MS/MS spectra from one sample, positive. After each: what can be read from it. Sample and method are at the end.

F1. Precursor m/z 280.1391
strong (>30%): 244.117 [C11H18NO5+ (loss of 2 H2O)] 262.129 [C11H20NO6+ (loss of H2O)]
medium (5-30%): 84.080 [C5H10N+ (loss of C6H12O7)] 85.028 [C4H5O2+ (loss of C7H17NO5)] 99.045 104.055 121.067 126.091 [C7H12NO+ (loss of C4H10O6)] 130.087 132.101 [C6H14NO2+ (loss of C5H8O5)] 150.091 [C9H12NO+ (loss of C2H10O6)] 196.092 197.104 198.117 216.119 217.117 218.090 224.151 234.128 245.122 263.132 280.140 [C11H22NO7+ (precursor)]
Assignment: Best ion formula, uncertain: C11H22NO7+. Estimated probability 0.85. It comes off at 31 s.
Chance of each structure for C11H21NO7 [M+H]+: CC(C)C(NCC(=O)C(O)C(O)C(O)CO)C(=O)O (31%) | N-(1-Deoxy-1-fructosyl)valine, CC(C)C(NCC1(O)OC(CO)C(O)C1O)C(=O)O (17%) | N-(1-deoxy-fructopyranos-1-yl)-valine betaine, CC(C)C(NCC1(O)OCC(O)C(O)C1O)C(=O)O (14%) | something else (38%)

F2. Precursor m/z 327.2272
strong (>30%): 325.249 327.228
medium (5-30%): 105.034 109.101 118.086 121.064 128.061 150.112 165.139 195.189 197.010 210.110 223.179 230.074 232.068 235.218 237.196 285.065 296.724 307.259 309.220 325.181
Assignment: Small ions: 165.139 C10H17N2+, 150.112 C6H16NO3+, 118.086 C5H12NO2+, 109.101 C8H13+. It comes off at 186 s.

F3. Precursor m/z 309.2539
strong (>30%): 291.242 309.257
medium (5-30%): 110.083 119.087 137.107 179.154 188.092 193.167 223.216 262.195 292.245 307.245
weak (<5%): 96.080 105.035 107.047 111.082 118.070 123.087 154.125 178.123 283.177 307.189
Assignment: Precursor loses H2O to 291.242. Small ions: 137.107 C8H13N2+. It comes off at 210 s.

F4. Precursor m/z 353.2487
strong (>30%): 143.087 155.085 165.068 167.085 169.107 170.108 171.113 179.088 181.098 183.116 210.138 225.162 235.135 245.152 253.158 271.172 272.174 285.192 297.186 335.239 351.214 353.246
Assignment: Composition C24H33O2+; not identified further. A better scan would help confirm this. Some main peaks are unassigned, so the spectrum may be mixed. It comes off at 220 s.

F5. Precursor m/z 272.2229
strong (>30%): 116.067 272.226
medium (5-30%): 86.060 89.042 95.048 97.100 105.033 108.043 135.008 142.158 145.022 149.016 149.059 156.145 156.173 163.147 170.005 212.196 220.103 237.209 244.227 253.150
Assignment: Precursor loses CO to 244.227. Small ions: 142.158 C9H20N+, 86.060 C4H8NO+. It comes off at 248 s.

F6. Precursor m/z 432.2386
strong (>30%): 119.085 [C9H11+] 135.080 [C9H11O+]
medium (5-30%): 91.039 [C3H7O3+] 91.053 [C7H7+] 107.085 [C8H11+] 119.012 120.088 129.056 136.086 193.075 197.013 215.137 251.261 396.316 415.214
weak (<5%): 105.038 105.070 [C8H9+] 211.992 261.114 359.195 379.141 412.241
Assignment: Best ion formula, uncertain: C24H34NO6+. Estimated probability 0.55. It comes off at 270 s.

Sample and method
Source: Homo sapiens
Instrument: maXis
Study design: Fecal metabolomics of infants sampled at two time points, with some infants classed by rotavirus vaccine response. The design allows comparison of time points and of responders versus non-responders.
This injection: material: stool; extract: ethanol extraction; recent antibiotic use: <1 week
Dataset: CMI - UVA Fecal Metabolomics 10.11.2018
Keywords: CMI, GNPS, Fecal, Metabolomics
MassIVE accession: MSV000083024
